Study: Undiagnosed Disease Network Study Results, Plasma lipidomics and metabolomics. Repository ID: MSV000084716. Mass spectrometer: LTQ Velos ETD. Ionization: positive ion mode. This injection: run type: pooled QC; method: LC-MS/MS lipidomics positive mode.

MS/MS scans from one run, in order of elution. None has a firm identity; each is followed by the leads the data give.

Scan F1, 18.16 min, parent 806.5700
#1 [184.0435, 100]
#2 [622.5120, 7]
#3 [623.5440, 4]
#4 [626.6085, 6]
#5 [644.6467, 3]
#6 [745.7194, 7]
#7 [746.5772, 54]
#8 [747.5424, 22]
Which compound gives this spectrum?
Ion formula probably C46H81NO8P+. (p = 0.73)

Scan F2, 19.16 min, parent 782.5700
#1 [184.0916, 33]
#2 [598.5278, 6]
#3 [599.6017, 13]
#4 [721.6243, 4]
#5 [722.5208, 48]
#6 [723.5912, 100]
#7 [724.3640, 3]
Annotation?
Ion formula probably C44H81NO8P+. Much of the strong signal is not assigned to this ion.

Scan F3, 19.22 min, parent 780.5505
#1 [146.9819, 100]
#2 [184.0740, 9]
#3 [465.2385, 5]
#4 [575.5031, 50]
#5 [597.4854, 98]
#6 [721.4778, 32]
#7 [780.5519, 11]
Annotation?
C42H80NNaO8P+; most likely C42H80NO8P as [M+Na]+. No structure assigned. (p = 0.83).
Peak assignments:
- 146.9819: C2H5NaO4P+
- 465.2385: C23H39NaO6P+
- 721.4778: C39H71NaO8P+ loss of C3H9N
- 780.5519: C42H80NNaO8P+ (precursor)

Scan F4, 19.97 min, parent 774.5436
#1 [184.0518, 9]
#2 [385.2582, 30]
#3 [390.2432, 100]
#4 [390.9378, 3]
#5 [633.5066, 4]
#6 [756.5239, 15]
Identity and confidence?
Ion formula C45H77NO7P+; adduct and structure open. Likely class: Glycerophospholipids. This scan alone may not settle the call. (p = 0.94).
Peak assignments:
- 390.2432: C26H32NO2+

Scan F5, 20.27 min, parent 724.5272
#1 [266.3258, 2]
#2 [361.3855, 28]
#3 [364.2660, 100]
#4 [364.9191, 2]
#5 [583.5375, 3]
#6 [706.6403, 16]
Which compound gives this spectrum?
Ion formula probably C41H75NO7P+.

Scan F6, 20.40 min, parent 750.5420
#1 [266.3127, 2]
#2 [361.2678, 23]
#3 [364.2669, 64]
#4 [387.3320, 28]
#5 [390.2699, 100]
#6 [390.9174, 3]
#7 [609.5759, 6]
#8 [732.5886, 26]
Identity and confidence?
Ion formula C43H77NO7P+; adduct and structure open. This scan alone may not settle the call.

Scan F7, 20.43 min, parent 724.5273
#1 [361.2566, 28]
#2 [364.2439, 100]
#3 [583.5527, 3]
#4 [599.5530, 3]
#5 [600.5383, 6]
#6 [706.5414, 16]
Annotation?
Ion formula probably C41H75NO7P+. This scan alone may not settle the call.

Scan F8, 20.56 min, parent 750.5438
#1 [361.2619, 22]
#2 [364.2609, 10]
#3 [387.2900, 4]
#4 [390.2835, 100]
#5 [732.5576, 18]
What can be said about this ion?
Ion formula probably C43H77NO7P+.
